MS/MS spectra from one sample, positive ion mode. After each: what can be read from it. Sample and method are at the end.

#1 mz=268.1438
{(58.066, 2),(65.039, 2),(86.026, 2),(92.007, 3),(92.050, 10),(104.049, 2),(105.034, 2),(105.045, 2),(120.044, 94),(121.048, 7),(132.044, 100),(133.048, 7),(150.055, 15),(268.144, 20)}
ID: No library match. Formula candidates: C16H18N3O+, score 0.45. By mass alone: 92.050 C6H6N+. RT 146 s.

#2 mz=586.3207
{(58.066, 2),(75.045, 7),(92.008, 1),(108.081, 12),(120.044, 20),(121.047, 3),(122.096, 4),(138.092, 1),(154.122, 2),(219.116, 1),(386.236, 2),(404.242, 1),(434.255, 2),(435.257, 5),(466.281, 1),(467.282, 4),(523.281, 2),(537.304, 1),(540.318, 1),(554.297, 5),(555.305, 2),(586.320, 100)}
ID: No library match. No confident formula. By mass alone: 138.092 C8H12NO+, 122.096 C8H12N+, 108.081 C7H10N+, 75.045 C3H7O2+, 58.066 C3H8N+. RT 148 s.

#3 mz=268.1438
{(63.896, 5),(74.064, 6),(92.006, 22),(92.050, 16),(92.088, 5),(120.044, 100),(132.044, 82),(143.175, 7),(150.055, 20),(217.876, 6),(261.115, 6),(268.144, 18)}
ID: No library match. Formula candidates: C16H18N3O+, score 0.19. By mass alone: 92.050 C6H6N+. RT 148 s.

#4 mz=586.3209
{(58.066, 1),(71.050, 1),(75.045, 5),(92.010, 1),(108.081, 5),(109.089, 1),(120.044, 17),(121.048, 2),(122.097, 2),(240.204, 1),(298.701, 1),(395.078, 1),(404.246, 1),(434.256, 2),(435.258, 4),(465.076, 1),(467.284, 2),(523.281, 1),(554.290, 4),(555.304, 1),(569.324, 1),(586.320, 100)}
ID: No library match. No confident formula. By mass alone: 122.097 C8H12N+, 108.081 C7H10N+, 75.045 C3H7O2+, 71.050 C4H7O+, 58.066 C3H8N+. RT 150 s.

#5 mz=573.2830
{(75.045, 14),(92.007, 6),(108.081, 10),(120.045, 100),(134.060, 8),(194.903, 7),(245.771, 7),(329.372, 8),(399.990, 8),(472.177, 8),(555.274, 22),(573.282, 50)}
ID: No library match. No confident formula. Losses from the precursor: H2O to 555.274. By mass alone: 108.081 C7H10N+. RT 153 s.

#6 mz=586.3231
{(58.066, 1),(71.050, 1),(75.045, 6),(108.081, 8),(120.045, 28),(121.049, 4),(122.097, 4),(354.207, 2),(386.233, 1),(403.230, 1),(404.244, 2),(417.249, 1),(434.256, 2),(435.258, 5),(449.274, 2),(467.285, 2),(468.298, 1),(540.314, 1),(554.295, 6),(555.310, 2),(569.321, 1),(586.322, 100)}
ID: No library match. No confident formula. Losses from the precursor: CH4O to 554.295. By mass alone: 122.097 C8H12N+, 108.081 C7H10N+, 71.050 C4H7O+. RT 153 s.

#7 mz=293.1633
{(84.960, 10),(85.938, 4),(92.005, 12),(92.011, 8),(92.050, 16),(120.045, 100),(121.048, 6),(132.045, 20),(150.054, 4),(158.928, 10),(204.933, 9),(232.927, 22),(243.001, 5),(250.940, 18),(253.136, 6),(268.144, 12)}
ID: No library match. Formula candidates: C19H21N2O+, score 0.09. By mass alone: 92.050 C6H6N+. RT 153 s.

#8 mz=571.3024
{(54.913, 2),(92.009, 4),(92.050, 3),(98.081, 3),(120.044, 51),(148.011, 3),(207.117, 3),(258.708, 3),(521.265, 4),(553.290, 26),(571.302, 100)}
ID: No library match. Formula candidates: C31H43N2O8+, score 0.59. The first would be C31H42N2O8 as [M+H]+. Assuming C31H43N2O8+: assigned ions: 553.290 C31H41N2O7+, 521.265 C30H37N2O6+, 207.117 C16H15+, 120.044 C7H6NO+, 92.050 C6H6N+. Losses from the precursor: H2O to 553.290. RT 153 s.

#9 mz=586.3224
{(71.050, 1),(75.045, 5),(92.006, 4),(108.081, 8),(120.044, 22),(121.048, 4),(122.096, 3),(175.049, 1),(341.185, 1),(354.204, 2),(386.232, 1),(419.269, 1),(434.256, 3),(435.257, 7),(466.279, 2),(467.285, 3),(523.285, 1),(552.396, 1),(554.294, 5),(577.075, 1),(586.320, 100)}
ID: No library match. No confident formula. By mass alone: 122.096 C8H12N+, 108.081 C7H10N+, 75.045 C3H7O2+. RT 156 s.

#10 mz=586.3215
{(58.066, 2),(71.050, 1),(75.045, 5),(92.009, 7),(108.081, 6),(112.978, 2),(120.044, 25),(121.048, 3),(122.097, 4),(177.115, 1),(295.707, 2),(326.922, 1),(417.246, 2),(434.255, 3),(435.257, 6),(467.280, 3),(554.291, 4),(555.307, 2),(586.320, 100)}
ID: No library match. No confident formula. By mass alone: 122.097 C8H12N+, 108.081 C7H10N+, 75.045 C3H7O2+, 71.050 C4H7O+. RT 158 s.

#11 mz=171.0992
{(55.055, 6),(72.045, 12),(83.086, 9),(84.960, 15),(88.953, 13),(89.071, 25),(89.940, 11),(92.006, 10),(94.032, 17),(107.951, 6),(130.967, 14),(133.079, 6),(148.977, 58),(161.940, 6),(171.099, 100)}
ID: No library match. No confident formula. RT 159 s.

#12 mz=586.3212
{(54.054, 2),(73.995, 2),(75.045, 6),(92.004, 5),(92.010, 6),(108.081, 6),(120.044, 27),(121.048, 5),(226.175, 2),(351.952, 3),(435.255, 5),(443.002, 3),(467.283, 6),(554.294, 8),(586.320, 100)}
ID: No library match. No confident formula. Losses from the precursor: CH4O to 554.294. By mass alone: 108.081 C7H10N+, 75.045 C3H7O2+. RT 160 s.

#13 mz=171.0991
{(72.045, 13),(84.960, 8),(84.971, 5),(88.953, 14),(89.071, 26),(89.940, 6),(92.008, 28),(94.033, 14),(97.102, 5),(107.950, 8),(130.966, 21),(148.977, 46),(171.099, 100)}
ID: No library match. No confident formula. RT 161 s.

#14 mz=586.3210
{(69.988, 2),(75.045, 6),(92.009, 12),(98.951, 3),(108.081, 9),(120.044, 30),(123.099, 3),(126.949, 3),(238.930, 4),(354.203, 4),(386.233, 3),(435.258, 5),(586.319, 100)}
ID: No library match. No confident formula. By mass alone: 108.081 C7H10N+, 75.045 C3H7O2+. RT 163 s.

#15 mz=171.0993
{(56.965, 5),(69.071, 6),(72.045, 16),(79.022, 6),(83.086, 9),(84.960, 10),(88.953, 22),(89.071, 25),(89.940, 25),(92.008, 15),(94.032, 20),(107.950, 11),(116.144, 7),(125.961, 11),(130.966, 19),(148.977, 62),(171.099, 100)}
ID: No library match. No confident formula. RT 164 s.

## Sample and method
Instrument: LTQ Orbitrap
Study design: A collection of pure natural compounds isolated from plants by a company, analysed by MS/MS for a spectral library. There is no experimental comparison between groups.
Run type: standard
Material: pure plant-isolated natural compound
Method: positive mode, LTQ Orbitrap
Dataset: MSMS-Chooser-[PF017811-01]
